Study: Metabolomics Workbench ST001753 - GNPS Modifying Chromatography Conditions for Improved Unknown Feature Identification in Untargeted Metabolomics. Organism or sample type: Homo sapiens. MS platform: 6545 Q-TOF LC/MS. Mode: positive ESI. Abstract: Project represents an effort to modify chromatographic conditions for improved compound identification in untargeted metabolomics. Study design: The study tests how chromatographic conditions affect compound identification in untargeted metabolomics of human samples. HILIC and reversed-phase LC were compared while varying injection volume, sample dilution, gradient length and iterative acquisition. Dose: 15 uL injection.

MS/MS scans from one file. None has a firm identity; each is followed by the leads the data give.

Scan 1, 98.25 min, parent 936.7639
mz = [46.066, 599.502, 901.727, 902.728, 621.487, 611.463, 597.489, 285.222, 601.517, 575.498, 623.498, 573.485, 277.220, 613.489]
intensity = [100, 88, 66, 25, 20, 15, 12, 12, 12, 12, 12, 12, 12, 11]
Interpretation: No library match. Formula: undetermined. Low-mass fragments fit 46.066 C2H8N+.

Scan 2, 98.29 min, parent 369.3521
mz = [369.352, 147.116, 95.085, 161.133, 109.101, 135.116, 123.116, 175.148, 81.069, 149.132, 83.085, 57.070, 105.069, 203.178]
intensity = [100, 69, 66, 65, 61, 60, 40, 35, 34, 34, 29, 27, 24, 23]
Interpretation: Tentatively 5-beta-cholestan-3-beta,6-beta-diol, CC(C)CCCC(C)C1CCC2C3CC(O)C4CC(O)CCC4(C)C3CCC12C or a related isomer (C27H48O2, [M+H-2H2O]+). Class: Steroids and steroid derivatives. (p = 0.67).
Chance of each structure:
- Cholesterol, CC(C)CCCC(C)C1CCC2C3CC=C4CC(O)CCC4(C)C3CCC12C as [M+H-H2O]+ 0.30
- 5-beta-cholestan-3-beta,6-beta-diol, CC(C)CCCC(C)C1CCC2C3CC(O)C4CC(O)CCC4(C)C3CCC12C as [M+H-2H2O]+ 0.05
- none of these 0.65

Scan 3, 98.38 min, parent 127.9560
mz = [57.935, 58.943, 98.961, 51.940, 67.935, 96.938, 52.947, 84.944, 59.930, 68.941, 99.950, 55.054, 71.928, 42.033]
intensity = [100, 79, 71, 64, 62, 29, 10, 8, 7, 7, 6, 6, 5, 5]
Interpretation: Likely inorganic or metal-containing ion. (p = 0.80)

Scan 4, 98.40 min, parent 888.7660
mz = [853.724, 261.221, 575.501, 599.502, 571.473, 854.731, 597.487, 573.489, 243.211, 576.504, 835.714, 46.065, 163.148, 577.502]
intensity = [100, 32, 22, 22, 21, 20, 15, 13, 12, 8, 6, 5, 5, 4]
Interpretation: The ion is C55H102NO7+.

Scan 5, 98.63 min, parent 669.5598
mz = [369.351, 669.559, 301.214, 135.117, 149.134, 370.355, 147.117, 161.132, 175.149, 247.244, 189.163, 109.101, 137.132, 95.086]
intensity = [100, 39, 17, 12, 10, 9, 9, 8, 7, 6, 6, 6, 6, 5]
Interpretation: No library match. Formula: undetermined. Low-mass fragments fit 161.132 C12H17+, 147.117 C11H15+, 135.117 C10H15+, 109.101 C8H13+, 95.086 C7H11+.

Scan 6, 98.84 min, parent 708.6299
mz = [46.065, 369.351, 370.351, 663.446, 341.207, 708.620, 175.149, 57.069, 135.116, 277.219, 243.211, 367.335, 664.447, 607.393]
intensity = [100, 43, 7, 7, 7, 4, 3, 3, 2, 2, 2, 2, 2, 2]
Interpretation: Ion formula probably C47H82NO3+. This spectrum alone may not be enough to confirm it. (p = 0.77)

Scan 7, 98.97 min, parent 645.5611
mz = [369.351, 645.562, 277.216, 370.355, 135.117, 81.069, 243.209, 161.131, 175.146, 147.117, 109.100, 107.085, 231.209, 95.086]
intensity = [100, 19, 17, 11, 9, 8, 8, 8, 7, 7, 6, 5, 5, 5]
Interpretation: Tentatively the lipid CE 18:4 (C45H72O2, [M+H]+). (p = 0.64)

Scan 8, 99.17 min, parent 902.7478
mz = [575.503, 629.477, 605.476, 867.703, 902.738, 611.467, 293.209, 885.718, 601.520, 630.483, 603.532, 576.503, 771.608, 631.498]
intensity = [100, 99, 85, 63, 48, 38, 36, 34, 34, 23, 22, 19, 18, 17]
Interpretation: Ion formula probably C55H100NO8+.

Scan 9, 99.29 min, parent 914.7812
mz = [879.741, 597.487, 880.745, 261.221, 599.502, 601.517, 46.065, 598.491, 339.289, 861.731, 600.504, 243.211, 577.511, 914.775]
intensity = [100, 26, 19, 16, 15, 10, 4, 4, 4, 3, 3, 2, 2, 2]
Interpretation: Ion formula probably C57H104NO7+.

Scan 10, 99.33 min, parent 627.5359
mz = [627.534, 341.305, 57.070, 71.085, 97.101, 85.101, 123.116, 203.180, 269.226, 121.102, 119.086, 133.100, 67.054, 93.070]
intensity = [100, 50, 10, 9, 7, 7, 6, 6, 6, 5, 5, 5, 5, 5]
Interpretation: Ion formula probably C41H71O4+. (p = 0.54)

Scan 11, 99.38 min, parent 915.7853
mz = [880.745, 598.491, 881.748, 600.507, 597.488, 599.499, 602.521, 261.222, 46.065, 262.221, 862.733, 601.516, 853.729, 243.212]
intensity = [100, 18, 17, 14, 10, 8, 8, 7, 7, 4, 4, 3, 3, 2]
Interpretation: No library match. Formula: undetermined. Mass differences fit H2O + NH3 to 880.745. Low-mass fragments fit 46.065 C2H8N+.

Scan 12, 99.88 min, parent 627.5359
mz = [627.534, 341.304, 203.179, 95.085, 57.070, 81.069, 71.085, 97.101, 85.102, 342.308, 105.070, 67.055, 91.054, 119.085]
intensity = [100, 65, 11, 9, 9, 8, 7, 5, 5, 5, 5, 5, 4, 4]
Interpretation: Ion formula probably C41H71O4+. (p = 0.56)

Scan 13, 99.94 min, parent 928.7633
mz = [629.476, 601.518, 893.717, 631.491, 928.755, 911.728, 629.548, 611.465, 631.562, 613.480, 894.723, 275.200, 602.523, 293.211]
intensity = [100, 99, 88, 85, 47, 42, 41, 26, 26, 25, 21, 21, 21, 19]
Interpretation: Ion formula probably C57H102NO8+.

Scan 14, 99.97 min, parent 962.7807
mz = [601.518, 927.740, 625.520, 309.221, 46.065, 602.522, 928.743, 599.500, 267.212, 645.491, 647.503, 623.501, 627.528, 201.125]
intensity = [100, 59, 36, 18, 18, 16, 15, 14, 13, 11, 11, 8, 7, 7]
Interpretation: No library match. Formula: undetermined. Mass differences fit H2O + NH3 to 927.740. Low-mass fragments fit 46.065 C2H8N+.

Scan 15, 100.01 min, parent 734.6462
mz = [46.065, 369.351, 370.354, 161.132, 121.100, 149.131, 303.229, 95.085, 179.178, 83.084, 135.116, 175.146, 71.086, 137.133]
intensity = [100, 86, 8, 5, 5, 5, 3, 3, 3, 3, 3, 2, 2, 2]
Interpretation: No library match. Formula: undetermined. Low-mass fragments fit 161.132 C12H17+, 46.065 C2H8N+.
